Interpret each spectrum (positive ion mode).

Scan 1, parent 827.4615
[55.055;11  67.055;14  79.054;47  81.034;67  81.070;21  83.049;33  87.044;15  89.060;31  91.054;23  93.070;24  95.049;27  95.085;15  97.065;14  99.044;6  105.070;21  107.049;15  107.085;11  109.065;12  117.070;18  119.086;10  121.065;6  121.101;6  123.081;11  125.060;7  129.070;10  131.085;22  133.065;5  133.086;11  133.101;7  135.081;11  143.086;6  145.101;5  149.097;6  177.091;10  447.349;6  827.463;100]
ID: C37H72NaO18+; most likely C37H72O18 as [M+Na]+. No structure assigned. Another ion of the same compound would help confirm this. RT = 4.3 min.
Assigned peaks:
827.463 C37H72NaO18+ precursor
447.349 C28H47O4+
177.091 C11H13O2+
149.097 C10H13O+
145.101 C11H13+
143.086 C11H11+
135.081 C9H11O+
133.065 C9H9O+
131.085 C10H11+
129.070 C10H9+
125.060 C7H9O2+
123.081 C8H11O+
121.101 C9H13+
121.065 C8H9O+
119.086 C9H11+
117.070 C9H9+
109.065 C7H9O+
107.085 C8H11+
107.049 C7H7O+
105.070 C8H9+
99.044 C5H7O2+
97.065 C6H9O+
95.085 C7H11+
95.049 C6H7O+
93.070 C7H9+
91.054 C7H7+
89.060 C4H9O2+
87.044 C4H7O2+
83.049 C5H7O+
81.070 C6H9+
81.034 C5H5O+
79.054 C6H7+
67.055 C5H7+
55.055 C4H7+

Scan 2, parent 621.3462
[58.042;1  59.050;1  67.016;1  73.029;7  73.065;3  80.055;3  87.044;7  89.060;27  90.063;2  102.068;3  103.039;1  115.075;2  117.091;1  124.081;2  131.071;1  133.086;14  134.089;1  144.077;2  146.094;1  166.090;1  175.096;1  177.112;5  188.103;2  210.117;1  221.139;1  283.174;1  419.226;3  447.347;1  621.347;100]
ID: Best ion formula, uncertain: C28H54NaO13+. Another ion of the same compound would help confirm this. RT = 4.4 min.
Assigned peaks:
621.347 C28H54NaO13+ precursor
283.174 C12H27O7+
177.112 C8H17O4+
131.071 C6H11O3+
117.091 C6H13O2+
115.075 C6H11O2+
103.039 C4H7O3+
89.060 C4H9O2+
87.044 C4H7O2+
73.065 C4H9O+
73.029 C3H5O2+
67.016 C2H4NaO+

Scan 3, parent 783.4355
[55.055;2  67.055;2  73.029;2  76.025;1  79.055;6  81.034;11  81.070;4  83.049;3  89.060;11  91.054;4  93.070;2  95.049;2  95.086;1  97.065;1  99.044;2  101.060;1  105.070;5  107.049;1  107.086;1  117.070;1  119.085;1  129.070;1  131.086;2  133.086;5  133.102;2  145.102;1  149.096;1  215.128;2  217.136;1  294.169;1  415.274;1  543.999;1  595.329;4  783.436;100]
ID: C35H68NaO17+; most likely C35H68O17 as [M+Na]+. No structure assigned. Another ion of the same compound would help confirm this. RT = 4.3 min.
Assigned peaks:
783.436 C35H68NaO17+ precursor
595.329 C26H52NaO13+
215.128 C11H19O4+
149.096 C10H13O+
145.102 C11H13+
131.086 C10H11+
129.070 C10H9+
119.085 C9H11+
117.070 C9H9+
107.086 C8H11+
107.049 C7H7O+
105.070 C8H9+
101.060 C5H9O2+
99.044 C5H7O2+
97.065 C6H9O+
95.086 C7H11+
95.049 C6H7O+
93.070 C7H9+
91.054 C7H7+
89.060 C4H9O2+
83.049 C5H7O+
81.070 C6H9+
81.034 C5H5O+
79.055 C6H7+
73.029 C3H5O2+
67.055 C5H7+
55.055 C4H7+

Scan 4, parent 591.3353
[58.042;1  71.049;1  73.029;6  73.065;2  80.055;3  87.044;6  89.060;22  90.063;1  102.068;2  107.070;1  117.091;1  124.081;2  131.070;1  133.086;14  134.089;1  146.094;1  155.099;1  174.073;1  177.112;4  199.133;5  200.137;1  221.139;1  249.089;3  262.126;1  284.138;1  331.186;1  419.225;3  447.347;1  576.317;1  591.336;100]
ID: Best ion formula, uncertain: C27H52NaO12+. Another ion of the same compound would help confirm this. RT = 4.3 min.
Assigned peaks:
591.336 C27H52NaO12+ precursor
419.225 C18H36NaO9+
221.139 C10H21O5+
199.133 C11H19O3+
177.112 C8H17O4+
131.070 C6H11O3+
117.091 C6H13O2+
89.060 C4H9O2+
87.044 C4H7O2+
73.065 C4H9O+
73.029 C3H5O2+

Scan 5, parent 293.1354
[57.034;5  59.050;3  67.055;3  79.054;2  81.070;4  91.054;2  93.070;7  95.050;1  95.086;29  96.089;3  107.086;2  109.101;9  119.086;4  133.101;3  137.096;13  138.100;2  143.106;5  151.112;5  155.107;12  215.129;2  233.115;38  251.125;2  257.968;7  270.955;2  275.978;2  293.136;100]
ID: Best ion formula, uncertain: C14H22NaO5+. RT = 4.3 min.
Assigned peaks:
293.136 C14H22NaO5+ precursor
251.125 C12H20NaO4+ (C2H2O lost)
233.115 C12H18NaO3+ (C2H4O2 lost)
215.129 C11H19O4+ (C3H3NaO lost)
155.107 C9H15O2+
151.112 C10H15O+
143.106 C8H15O2+
137.096 C9H13O+
119.086 C9H11+
109.101 C8H13+
107.086 C8H11+
95.086 C7H11+
93.070 C7H9+
91.054 C7H7+
81.070 C6H9+
79.054 C6H7+
67.055 C5H7+
59.050 C3H7O+
57.034 C3H5O+

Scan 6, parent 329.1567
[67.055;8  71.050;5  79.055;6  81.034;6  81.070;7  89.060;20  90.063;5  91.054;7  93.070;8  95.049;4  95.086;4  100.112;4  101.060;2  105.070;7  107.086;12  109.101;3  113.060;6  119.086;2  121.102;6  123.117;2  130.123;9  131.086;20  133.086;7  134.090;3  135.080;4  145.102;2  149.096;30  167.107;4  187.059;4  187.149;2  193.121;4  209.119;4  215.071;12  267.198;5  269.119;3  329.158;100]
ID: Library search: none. No confident formula. Small ions: 167.107 C10H15O2+, 149.096 C10H13O+, 145.102 C11H13+, 135.080 C9H11O+, 131.086 C10H11+, 130.123 C7H16NO+, 123.117 C9H15+, 121.102 C9H13+, 119.086 C9H11+, 113.060 C6H9O2+, 109.101 C8H13+, 107.086 C8H11+, 105.070 C8H9+, 101.060 C5H9O2+, 100.112 C6H14N+, 95.086 C7H11+, 95.049 C6H7O+, 93.070 C7H9+, 91.054 C7H7+, 89.060 C4H9O2+, 81.070 C6H9+, 81.034 C5H5O+, 79.055 C6H7+, 71.050 C4H7O+, 67.055 C5H7+. RT = 4.3 min

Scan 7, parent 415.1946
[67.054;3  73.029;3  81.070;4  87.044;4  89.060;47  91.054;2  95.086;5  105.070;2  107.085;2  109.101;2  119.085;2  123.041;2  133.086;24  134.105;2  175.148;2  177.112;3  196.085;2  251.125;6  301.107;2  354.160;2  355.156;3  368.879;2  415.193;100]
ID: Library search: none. No confident formula. Small ions: 95.086 C7H11+, 89.060 C4H9O2+, 87.044 C4H7O2+, 81.070 C6H9+, 73.029 C3H5O2+, 67.054 C5H7+. RT = 4.2 min

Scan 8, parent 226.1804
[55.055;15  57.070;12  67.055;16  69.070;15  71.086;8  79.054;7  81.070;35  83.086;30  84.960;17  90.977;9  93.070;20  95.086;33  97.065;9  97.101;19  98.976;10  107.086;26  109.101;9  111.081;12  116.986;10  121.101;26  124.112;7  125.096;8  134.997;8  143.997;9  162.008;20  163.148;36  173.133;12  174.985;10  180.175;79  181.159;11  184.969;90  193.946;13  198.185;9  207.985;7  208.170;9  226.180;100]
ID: The ion is C13H24NO2+. RT = 4.4 min.
Assigned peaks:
226.180 C13H24NO2+ precursor
208.170 C13H22NO+ (H2O lost)
198.185 C12H24NO+ (CO lost)
181.159 C12H21O+ (CH3NO lost)
180.175 C12H22N+ (CH2O2 lost)
173.133 C13H17+ (2 H2O + NH3 lost)
163.148 C12H19+ (CH5NO2 lost)
125.096 C8H13O+
124.112 C8H14N+
121.101 C9H13+
111.081 C7H11O+
109.101 C8H13+
107.086 C8H11+
97.101 C7H13+
97.065 C6H9O+
95.086 C7H11+
93.070 C7H9+
83.086 C6H11+
81.070 C6H9+
79.054 C6H7+
71.086 C5H11+
69.070 C5H9+
67.055 C5H7+
57.070 C4H9+
55.055 C4H7+

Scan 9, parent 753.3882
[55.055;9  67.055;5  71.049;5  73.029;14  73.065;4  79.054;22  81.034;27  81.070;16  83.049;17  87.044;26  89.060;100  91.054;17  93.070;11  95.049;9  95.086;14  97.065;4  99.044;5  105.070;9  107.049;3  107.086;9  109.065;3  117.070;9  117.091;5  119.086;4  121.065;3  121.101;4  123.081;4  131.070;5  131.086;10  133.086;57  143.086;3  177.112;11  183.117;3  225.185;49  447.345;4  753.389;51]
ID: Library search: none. Ranked ion formulas (unconfirmed): C35H61O17+, score 0.48. Small ions: 131.086 C10H11+, 131.070 C6H11O3+, 117.091 C6H13O2+, 117.070 C9H9+, 107.086 C8H11+, 105.070 C8H9+, 95.086 C7H11+, 95.049 C6H7O+, 93.070 C7H9+, 91.054 C7H7+, 89.060 C4H9O2+, 87.044 C4H7O2+, 83.049 C5H7O+, 81.070 C6H9+, 81.034 C5H5O+, 79.054 C6H7+, 73.029 C3H5O2+, 55.055 C4H7+. RT = 4.3 min

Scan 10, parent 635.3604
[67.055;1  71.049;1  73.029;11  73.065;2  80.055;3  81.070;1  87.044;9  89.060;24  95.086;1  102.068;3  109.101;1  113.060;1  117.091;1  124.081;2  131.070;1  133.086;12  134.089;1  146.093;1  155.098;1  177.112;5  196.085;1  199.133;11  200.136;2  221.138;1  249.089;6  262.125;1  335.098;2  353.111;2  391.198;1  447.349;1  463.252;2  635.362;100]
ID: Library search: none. No confident formula. Small ions: 117.091 C6H13O2+, 109.101 C8H13+, 89.060 C4H9O2+, 87.044 C4H7O2+, 73.065 C4H9O+, 73.029 C3H5O2+. RT = 4.3 min

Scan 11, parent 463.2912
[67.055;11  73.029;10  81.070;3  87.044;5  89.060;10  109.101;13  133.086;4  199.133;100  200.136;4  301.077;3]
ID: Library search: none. Ranked ion formulas (unconfirmed): C23H43O9+, score 0.56; C24H39N4O5+, score 0.38. The first would be C23H42O9 as [M+H]+. Under C23H43O9+: assigned ions: 199.133 C11H19O3+, 109.101 C8H13+, 89.060 C4H9O2+, 87.044 C4H7O2+, 73.029 C3H5O2+, 67.055 C5H7+. RT = 4.2 min

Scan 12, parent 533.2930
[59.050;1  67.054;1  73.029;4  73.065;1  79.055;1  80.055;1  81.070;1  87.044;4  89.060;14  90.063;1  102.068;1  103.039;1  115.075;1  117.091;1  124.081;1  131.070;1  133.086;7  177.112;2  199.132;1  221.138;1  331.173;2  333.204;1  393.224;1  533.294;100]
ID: C24H46NaO11+; most likely C24H46O11 as [M+Na]+. No structure assigned. Another ion of the same compound would help confirm this. RT = 4.3 min.
Assigned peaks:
533.294 C24H46NaO11+ precursor
331.173 C14H28NaO7+
221.138 C10H21O5+
199.132 C11H19O3+
177.112 C8H17O4+
131.070 C6H11O3+
117.091 C6H13O2+
115.075 C6H11O2+
103.039 C4H7O3+
89.060 C4H9O2+
87.044 C4H7O2+
81.070 C6H9+
79.055 C6H7+
73.065 C4H9O+
73.029 C3H5O2+
67.054 C5H7+
59.050 C3H7O+

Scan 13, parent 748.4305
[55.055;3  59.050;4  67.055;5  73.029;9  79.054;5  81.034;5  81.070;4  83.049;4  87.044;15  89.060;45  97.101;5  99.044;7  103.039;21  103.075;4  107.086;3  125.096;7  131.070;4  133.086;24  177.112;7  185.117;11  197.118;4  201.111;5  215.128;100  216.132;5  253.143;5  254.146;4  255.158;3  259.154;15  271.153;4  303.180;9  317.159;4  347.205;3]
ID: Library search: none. No confident formula. Small ions: 125.096 C8H13O+, 103.039 C4H7O3+, 99.044 C5H7O2+, 89.060 C4H9O2+, 87.044 C4H7O2+, 81.034 C5H5O+, 73.029 C3H5O2+. RT = 4.3 min

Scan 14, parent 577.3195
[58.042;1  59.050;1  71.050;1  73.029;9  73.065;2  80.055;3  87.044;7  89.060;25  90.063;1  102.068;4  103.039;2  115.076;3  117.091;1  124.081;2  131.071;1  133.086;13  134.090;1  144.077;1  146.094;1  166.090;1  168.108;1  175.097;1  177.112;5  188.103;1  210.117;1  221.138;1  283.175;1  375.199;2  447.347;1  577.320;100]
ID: [M+Na]+ of C26H50O12; best candidate, uncertain: O=C(CCCCCCCCC(=O)OCCOCCOCCOCCO)OCCOCCOCCOCCO. Another ion of the same compound would help confirm this. RT = 4.3 min.
Assigned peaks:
577.320 C26H50NaO12+ precursor
375.199 C16H32NaO8+
221.138 C10H21O5+
177.112 C8H17O4+
117.091 C6H13O2+
115.076 C6H11O2+
103.039 C4H7O3+
89.060 C4H9O2+
87.044 C4H7O2+
73.065 C4H9O+
73.029 C3H5O2+

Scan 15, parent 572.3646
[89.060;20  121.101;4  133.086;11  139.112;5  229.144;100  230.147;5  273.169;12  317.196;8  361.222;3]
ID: [M+NH4]+ of C26H50O12; best candidate, uncertain: O=C(CCCCCCCCC(=O)OCCOCCOCCOCCO)OCCOCCOCCOCCO. RT = 4.3 min.
Structure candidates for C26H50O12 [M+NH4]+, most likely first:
0.67 O=C(CCCCCCCCC(=O)OCCOCCOCCOCCO)OCCOCCOCCOCCO
0.33 other
Assigned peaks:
273.169 C14H25O5+
229.144 C12H21O4+
139.112 C9H15O+
121.101 C9H13+
89.060 C4H9O2+

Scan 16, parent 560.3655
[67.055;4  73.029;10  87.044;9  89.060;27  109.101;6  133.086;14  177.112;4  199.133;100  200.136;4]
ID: Best ion formula, uncertain: C25H54NO12+. A better scan would help confirm this. RT = 4.3 min.
Structure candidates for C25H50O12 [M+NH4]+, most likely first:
0.09 CCC(C)C(=O)OCCOCCOCCOCCOCCOCCOCCOCCOCCOCCO
0.03 CCCCC(=O)OCCOCCOCCOCCOCCOCCOCCOCCOCCOCCO (in silico)
0.88 other
Assigned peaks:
199.133 C11H19O3+
109.101 C8H13+
89.060 C4H9O2+
87.044 C4H7O2+
73.029 C3H5O2+

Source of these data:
Species: Homo sapiens
MS platform: Q Exactive
Study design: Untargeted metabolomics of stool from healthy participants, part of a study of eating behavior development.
Material: stool
Method: C18 RP-UHPLC, Q Exactive, positive mode
Extract: ethanol-water (9:1)
Clinical group: healthy
Dataset: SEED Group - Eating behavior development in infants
Tags: Metabolomics
Repository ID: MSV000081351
